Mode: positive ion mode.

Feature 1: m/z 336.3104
57.070 / 28.3 C4H9+; 71.086 / 26.0 C5H11+; 72.089 / 2.1; 85.101 / 17.5 C6H13+; 89.060 / 100.0; 90.063 / 5.0; 97.101 / 1.8; 99.117 / 2.3; 107.070 / 5.5 C4H11O3+; 133.086 / 24.3; 151.097 / 57.7 C6H15O4+ (loss of C12H27N); 152.100 / 4.3; 319.284 / 16.6 C18H39O4+ (loss of NH3); 320.287 / 3.7
Identity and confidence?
Likely Triethylene Glycol Monododecyl Ether, CCCCCCCCCCCCOCCOCCOCCO or a close isomer (C18H38O4, [M+NH4]+). (p = 0.79). It comes off at 4.7 min.
Ranked candidates for C18H38O4 [M+NH4]+: Triethylene Glycol Monododecyl Ether, CCCCCCCCCCCCOCCOCCOCCO 0.79; 2-[2-[2-(10-methylundecoxy)ethoxy]ethoxy]ethanol, CC(C)CCCCCCCCCOCCOCCOCCO 0.03; none of these 0.18

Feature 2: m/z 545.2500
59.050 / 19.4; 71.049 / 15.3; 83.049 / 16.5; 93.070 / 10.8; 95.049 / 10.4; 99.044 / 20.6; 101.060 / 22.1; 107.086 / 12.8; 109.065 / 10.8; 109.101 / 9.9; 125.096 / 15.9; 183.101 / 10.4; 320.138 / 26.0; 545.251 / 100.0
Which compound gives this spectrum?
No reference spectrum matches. Candidate ion formulas, none certain: C26H42O10P+ (100% of fragment height); C31H38NaO7+ (100% of fragment height). Small ions: 109.101 C8H13+, 107.086 C8H11+, 93.070 C7H9+, 59.050 C3H7O+. It comes off at 3.6 min.

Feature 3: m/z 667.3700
71.086 / 21.7 C5H11+; 87.044 / 32.5 C4H7O2+; 89.060 / 85.0 C4H9O2+; 93.070 / 9.1 C7H9+; 107.086 / 13.3 C8H11+; 109.101 / 8.2 C8H13+; 121.065 / 20.6 C8H9O+; 121.101 / 14.4 C9H13+; 133.086 / 43.5 C6H13O3+; 177.112 / 18.1 C8H17O4+; 305.247 / 29.5; 345.181 / 100.0; 346.184 / 14.9; 357.148 / 21.6
Identity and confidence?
Tentatively butyl 3-dibutoxyphosphorylpropanoate, CCCCOC(=O)CCP(=O)(OCCCC)OCCCC (C15H31O5P, [2M+Na]+). This ion alone may not settle the call. (p = 0.67). It comes off at 4.1 min.

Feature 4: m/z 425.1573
59.050 / 4.8 C3H7O+; 71.049 / 5.2 C4H7O+; 73.029 / 6.0 C3H5O2+; 81.070 / 3.9 C6H9+; 89.060 / 6.0 C4H9O2+; 95.086 / 3.6 C7H11+; 99.044 / 11.2 C5H7O2+; 107.086 / 3.4 C8H11+; 111.044 / 4.5 C6H7O2+; 149.060 / 7.1 C9H9O2+; 155.070 / 5.5 C8H11O3+; 171.138 / 8.9 C10H19O2+; 289.129 / 3.7 C13H21O7+ (loss of C9H5Na); 425.157 / 100.0 C22H26NaO7+ (precursor)
Identity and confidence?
Tentative composition C22H26NaO7+. This ion alone may not settle the call. (p = 0.57). It comes off at 3.5 min.

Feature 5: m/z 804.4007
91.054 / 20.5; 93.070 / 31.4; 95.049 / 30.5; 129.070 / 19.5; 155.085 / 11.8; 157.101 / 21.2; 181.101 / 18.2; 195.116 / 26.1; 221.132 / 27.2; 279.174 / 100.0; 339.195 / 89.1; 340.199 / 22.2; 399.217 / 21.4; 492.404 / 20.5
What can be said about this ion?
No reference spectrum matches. No confident formula. Small ions: 157.101 C12H13+, 155.085 C12H11+, 129.070 C10H9+, 93.070 C7H9+, 91.054 C7H7+. It comes off at 3.6 min.

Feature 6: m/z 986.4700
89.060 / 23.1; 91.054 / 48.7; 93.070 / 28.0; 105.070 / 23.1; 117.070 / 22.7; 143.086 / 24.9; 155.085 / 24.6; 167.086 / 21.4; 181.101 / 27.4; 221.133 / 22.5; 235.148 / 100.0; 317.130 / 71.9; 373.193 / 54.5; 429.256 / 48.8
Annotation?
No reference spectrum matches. No confident formula. Small ions: 155.085 C12H11+, 143.086 C11H11+, 117.070 C9H9+, 105.070 C8H9+, 93.070 C7H9+, 91.054 C7H7+, 89.060 C4H9O2+. It comes off at 4.1 min.

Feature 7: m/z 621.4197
59.050 / 15.0 C3H7O+; 81.070 / 17.8 C6H9+; 105.070 / 13.7 C8H9+; 131.086 / 14.5 C10H11+; 143.086 / 28.0 C11H11+; 155.085 / 15.0 C12H11+; 183.117 / 50.1 C14H15+; 185.132 / 36.5 C14H17+; 201.127 / 18.5 C14H17O+; 243.137 / 54.8 C16H19O2+; 244.141 / 17.3; 245.153 / 18.8 C16H21O2+; 261.149 / 18.6 C16H21O3+; 621.420 / 100.0 C30H62NaO11+ (precursor)
Annotation?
Tentatively PPG (10), CC(O)COC(C)COC(C)COC(C)COC(C)COC(C)COC(C)COC(C)COC(C)COC(C)CO (C30H62O11, [M+Na]+). This ion alone may not settle the call. (p = 0.60). It comes off at 3.5 min.

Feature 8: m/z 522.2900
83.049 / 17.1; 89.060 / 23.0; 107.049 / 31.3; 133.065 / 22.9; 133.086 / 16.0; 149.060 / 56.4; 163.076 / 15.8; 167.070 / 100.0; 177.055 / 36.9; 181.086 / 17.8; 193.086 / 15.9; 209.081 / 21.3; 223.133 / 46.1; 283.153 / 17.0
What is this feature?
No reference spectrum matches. Candidate ion formulas, none certain: C24H44NO11+ (96% of fragment height); C28H44NO6S+ (100% of fragment height). Small ions: 89.060 C4H9O2+. It comes off at 4.1 min.

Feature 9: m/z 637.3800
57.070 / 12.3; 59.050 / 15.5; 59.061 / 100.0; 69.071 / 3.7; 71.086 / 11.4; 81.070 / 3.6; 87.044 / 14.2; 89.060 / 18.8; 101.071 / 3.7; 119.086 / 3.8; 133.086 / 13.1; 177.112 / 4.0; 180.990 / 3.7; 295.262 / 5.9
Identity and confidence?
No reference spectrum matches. No confident formula. Small ions: 89.060 C4H9O2+, 87.044 C4H7O2+, 71.086 C5H11+, 59.061 C2H7N2+, 59.050 C3H7O+, 57.070 C4H9+. It comes off at 5.2 min.

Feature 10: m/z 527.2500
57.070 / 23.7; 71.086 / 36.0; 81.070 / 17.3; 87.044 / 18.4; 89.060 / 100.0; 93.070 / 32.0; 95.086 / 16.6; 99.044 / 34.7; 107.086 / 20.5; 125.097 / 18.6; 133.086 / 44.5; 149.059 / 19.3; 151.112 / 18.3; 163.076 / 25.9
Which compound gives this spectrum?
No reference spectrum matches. Candidate ion formulas, none certain: C26H39O11+ (100% of fragment height). Small ions: 125.097 C8H13O+, 107.086 C8H11+, 95.086 C7H11+, 93.070 C7H9+, 89.060 C4H9O2+, 87.044 C4H7O2+, 81.070 C6H9+, 71.086 C5H11+, 57.070 C4H9+. It comes off at 4.1 min.

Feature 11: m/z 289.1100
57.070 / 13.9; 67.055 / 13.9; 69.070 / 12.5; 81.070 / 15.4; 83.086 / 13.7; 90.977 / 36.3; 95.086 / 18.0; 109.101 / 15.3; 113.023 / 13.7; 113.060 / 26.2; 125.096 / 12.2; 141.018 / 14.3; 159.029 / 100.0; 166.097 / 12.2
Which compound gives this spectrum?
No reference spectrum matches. No confident formula. Small ions: 113.023 C5H5O3+, 109.101 C8H13+, 95.086 C7H11+, 83.086 C6H11+, 81.070 C6H9+, 69.070 C5H9+, 67.055 C5H7+, 57.070 C4H9+. It comes off at 3.5 min.

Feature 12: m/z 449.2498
57.070 / 7.0 C4H9+; 71.086 / 6.9 C5H11+; 74.097 / 4.2; 81.070 / 5.3 C6H9+; 83.085 / 4.8 C6H11+; 89.060 / 10.8 C4H9O2+; 95.085 / 4.3 C7H11+; 97.101 / 4.2 C7H13+; 101.060 / 3.8 C5H9O2+; 109.101 / 3.8 C8H13+; 133.086 / 8.6 C6H13O3+; 239.149 / 6.7 C10H23O6+; 255.231 / 5.7 C16H31O2+ (loss of C7H7NaO5); 449.249 / 100.0 C23H38NaO7+ (precursor)
Which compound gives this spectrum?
Tentative composition C23H38NaO7+. This ion alone may not settle the call. (p = 0.62). It comes off at 4.9 min.

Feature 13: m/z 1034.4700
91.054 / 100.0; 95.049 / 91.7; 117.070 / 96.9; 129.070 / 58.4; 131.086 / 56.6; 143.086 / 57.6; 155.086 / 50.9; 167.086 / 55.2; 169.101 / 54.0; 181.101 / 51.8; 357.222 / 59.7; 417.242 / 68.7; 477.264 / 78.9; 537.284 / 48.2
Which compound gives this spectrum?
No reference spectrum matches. No confident formula. Small ions: 169.101 C13H13+, 155.086 C12H11+, 143.086 C11H11+, 131.086 C10H11+, 129.070 C10H9+, 117.070 C9H9+, 91.054 C7H7+. It comes off at 3.9 min.

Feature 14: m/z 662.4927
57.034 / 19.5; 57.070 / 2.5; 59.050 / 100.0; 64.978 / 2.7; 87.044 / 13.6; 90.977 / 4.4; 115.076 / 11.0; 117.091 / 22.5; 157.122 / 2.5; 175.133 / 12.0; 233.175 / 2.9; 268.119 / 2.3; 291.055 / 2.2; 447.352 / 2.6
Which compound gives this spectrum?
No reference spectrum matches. No confident formula. Small ions: 87.044 C4H7O2+, 59.050 C3H7O+, 57.034 C3H5O+. It comes off at 7.1 min.

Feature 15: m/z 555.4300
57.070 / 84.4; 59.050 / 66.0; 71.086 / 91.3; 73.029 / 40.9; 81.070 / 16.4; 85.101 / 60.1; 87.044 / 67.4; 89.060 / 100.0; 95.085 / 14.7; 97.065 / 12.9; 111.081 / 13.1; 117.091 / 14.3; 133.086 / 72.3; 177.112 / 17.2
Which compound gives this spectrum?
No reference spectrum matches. No confident formula. Small ions: 95.085 C7H11+, 89.060 C4H9O2+, 87.044 C4H7O2+, 85.101 C6H13+, 81.070 C6H9+, 73.029 C3H5O2+, 71.086 C5H11+, 59.050 C3H7O+, 57.070 C4H9+. It comes off at 5.7 min.

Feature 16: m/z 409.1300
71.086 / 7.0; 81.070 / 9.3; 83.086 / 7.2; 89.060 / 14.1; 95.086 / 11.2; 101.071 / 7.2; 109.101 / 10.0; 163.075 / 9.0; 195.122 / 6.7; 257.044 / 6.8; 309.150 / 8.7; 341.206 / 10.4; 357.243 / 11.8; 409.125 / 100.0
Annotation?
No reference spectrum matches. No confident formula. Small ions: 109.101 C8H13+, 101.071 C4H9N2O+, 95.086 C7H11+, 89.060 C4H9O2+, 83.086 C6H11+, 81.070 C6H9+, 71.086 C5H11+. It comes off at 4.1 min.

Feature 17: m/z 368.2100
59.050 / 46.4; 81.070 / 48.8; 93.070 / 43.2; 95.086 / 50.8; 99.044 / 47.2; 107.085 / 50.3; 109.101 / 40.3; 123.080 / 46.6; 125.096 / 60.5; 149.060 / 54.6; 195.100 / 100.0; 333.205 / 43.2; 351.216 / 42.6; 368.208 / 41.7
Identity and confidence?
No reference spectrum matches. No confident formula. Small ions: 109.101 C8H13+, 107.085 C8H11+, 95.086 C7H11+, 93.070 C7H9+, 81.070 C6H9+, 59.050 C3H7O+. It comes off at 3.3 min.

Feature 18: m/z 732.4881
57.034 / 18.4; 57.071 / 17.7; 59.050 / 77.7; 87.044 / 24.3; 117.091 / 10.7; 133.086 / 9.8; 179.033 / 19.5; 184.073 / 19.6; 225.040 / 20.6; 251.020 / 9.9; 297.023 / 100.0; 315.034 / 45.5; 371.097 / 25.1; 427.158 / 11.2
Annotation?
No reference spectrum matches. No confident formula. Small ions: 87.044 C4H7O2+, 59.050 C3H7O+, 57.071 C4H9+, 57.034 C3H5O+. It comes off at 5.6 min.

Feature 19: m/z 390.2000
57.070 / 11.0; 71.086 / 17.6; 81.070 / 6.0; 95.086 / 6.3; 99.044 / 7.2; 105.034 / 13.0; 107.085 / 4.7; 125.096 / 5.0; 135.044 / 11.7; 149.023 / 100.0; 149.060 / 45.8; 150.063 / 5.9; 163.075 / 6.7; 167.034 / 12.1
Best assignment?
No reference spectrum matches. No confident formula. Small ions: 95.086 C7H11+, 81.070 C6H9+, 71.086 C5H11+, 57.070 C4H9+. It comes off at 3.4 min.

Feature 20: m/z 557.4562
57.070 / 20.3 C4H9+; 59.050 / 30.1 C3H7O+; 71.086 / 32.3 C5H11+; 73.029 / 23.9 C3H5O2+; 80.055 / 15.8; 81.070 / 19.1 C6H9+; 87.044 / 32.9 C4H7O2+; 89.060 / 100.0; 93.070 / 19.4 C7H9+; 95.086 / 19.2 C7H11+; 121.065 / 20.4 C8H9O+; 133.086 / 46.4; 177.112 / 16.0; 557.457 / 40.6 C36H61O4+ (precursor)
Which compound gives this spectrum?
Ion formula C36H61O4+; adduct and structure open. This scan alone may not settle the call. (p = 0.98). It comes off at 4.2 min.

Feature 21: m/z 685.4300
57.034 / 9.4 C3H5O+; 59.050 / 36.2 C3H7O+; 64.978 / 3.2; 69.028 / 2.2; 83.900 / 2.5; 87.044 / 5.2; 89.060 / 3.1; 90.977 / 3.4; 115.075 / 9.5; 117.091 / 10.1; 132.996 / 2.2; 158.964 / 3.6; 226.951 / 4.3; 685.435 / 100.0 C42H63NaO4P+ (precursor)
What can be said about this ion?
Tentatively Tris(2,4-di-tert-butylphenyl)phosphate, CC(C)(C)c1ccc(OP(=O)(Oc2ccc(C(C)(C)C)cc2C(C)(C)C)Oc2ccc(C(C)(C)C)cc2C(C)(C)C)c(C(C)(C)C)c1 (C42H63O4P, [M+Na]+). This ion alone may not settle the call. (p = 0.68). It comes off at 7.2 min.

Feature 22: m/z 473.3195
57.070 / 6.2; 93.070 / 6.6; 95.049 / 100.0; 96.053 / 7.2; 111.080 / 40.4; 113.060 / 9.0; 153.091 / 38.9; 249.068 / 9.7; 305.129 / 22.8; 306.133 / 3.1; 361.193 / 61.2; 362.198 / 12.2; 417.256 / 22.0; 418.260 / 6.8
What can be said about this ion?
Ion formula C29H46O3P+; adduct and structure open. This scan alone may not settle the call. It comes off at 5.7 min.

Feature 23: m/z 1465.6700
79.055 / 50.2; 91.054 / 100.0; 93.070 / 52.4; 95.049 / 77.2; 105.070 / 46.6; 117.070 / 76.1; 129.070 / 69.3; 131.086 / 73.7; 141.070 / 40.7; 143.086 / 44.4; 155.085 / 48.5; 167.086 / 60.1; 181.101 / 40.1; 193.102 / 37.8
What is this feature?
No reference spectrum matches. No confident formula. Small ions: 155.085 C12H11+, 143.086 C11H11+, 141.070 C11H9+, 131.086 C10H11+, 129.070 C10H9+, 117.070 C9H9+, 105.070 C8H9+, 93.070 C7H9+, 91.054 C7H7+, 79.055 C6H7+. It comes off at 4.1 min.

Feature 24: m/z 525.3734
57.070 / 32.3 C4H9+; 59.050 / 13.5 C3H7O+; 69.070 / 7.1 C5H9+; 71.086 / 32.8 C5H11+; 73.029 / 46.7 C3H5O2+; 85.101 / 23.3 C6H13+; 87.044 / 8.8 C4H7O2+; 89.060 / 91.9; 95.085 / 6.7 C7H11+; 117.091 / 7.2 C6H13O2+; 133.086 / 51.0; 177.112 / 14.3; 283.176 / 13.2 C12H27O7+; 525.376 / 100.0 C28H54NaO7+ (precursor)
Annotation?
Tentative composition C28H54NaO7+. This ion alone may not settle the call. (p = 0.57). It comes off at 5.4 min.

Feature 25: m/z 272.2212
71.049 / 11.9 C4H7O+; 81.070 / 15.3 C6H9+ (loss of C9H21NO3); 93.070 / 13.6 C7H9+ (loss of C8H21NO3); 95.086 / 12.3 C7H11+ (loss of C8H19NO3); 105.034 / 33.8 C7H5O+ (loss of C8H25NO2); 107.085 / 11.3 C8H11+ (loss of C7H19NO3); 109.101 / 12.1 C8H13+ (loss of C7H17NO3); 127.112 / 25.4 C8H15O+ (loss of C7H15NO2); 133.101 / 12.8 C10H13+ (loss of C5H17NO3); 145.101 / 13.7 C11H13+ (loss of C4H17NO3); 149.060 / 100.0; 151.112 / 34.7; 155.107 / 15.6 C9H15O2+ (loss of C6H15NO); 237.185 / 49.4 C15H25O2+ (loss of H2O + NH3)
Which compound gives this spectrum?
Ion C15H30NO3+, likely [M+NH4]+ of C15H26O3; structure open. (p = 0.98). It comes off at 3.4 min.

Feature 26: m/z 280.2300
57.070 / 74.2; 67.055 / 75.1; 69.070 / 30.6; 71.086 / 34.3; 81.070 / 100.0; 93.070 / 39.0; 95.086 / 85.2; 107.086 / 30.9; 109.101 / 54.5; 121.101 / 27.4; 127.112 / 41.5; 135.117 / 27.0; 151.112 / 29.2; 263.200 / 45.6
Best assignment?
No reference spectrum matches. No confident formula. Small ions: 71.086 C5H11+, 69.070 C5H9+, 67.055 C5H7+, 57.070 C4H9+. It comes off at 3.7 min.

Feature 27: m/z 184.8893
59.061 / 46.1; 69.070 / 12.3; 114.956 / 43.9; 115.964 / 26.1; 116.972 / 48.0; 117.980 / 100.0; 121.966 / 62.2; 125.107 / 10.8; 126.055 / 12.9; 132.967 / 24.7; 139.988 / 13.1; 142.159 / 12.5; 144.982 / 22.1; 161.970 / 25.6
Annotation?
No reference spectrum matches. No confident formula. It comes off at 7.7 min.

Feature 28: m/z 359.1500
105.034 / 49.3 C7H5O+; 109.101 / 10.6 C8H13+; 121.029 / 33.7 C7H5O2+; 125.097 / 12.6 C8H13O+; 149.060 / 100.0 C9H9O2+; 150.064 / 7.9; 151.112 / 8.7 C10H15O+; 155.107 / 9.0 C9H15O2+; 161.060 / 8.4 C10H9O2+ (loss of C10H14O4); 163.076 / 72.3 C10H11O2+ (loss of C10H12O4); 173.118 / 9.0 C9H17O3+ (loss of C11H6O3); 179.070 / 43.8 C10H11O3+ (loss of C10H12O3); 227.128 / 10.9 C12H19O4+ (loss of C8H4O2); 325.201 / 8.8
Best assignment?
Likely Triethylene glycol dibenzoate, O=C(OCCOCCOCCOC(=O)c1ccccc1)c1ccccc1 or a close isomer (C20H22O6, [M+H]+). (p = 0.75). It comes off at 3.8 min.

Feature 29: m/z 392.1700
57.070 / 17.5 C4H9+; 71.086 / 22.0 C5H11+; 105.034 / 13.0 C7H5O+; 139.075 / 16.4 C8H11O2+; 149.023 / 100.0 C8H5O3+; 149.060 / 15.6 C9H9O2+; 150.027 / 13.0; 157.086 / 20.2 C8H13O3+; 163.075 / 19.7 C10H11O2+; 165.091 / 12.9 C10H13O2+; 167.034 / 12.8 C8H7O4+; 199.096 / 22.1 C10H15O4+ (loss of C10H11NO3); 351.184 / 22.0; 369.195 / 22.4
Which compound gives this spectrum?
Ion C20H26NO7+, likely [M+NH4]+ of C20H22O7; structure open. (p = 0.76). It comes off at 3.7 min.

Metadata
Source: Homo sapiens
Instrument: Q Exactive
Sample metadata: time: day 3; material: arm skin swab; method: C18 reverse phase, positive ESI, Q Exactive; extract: ethanol-water (9:1)
MassIVE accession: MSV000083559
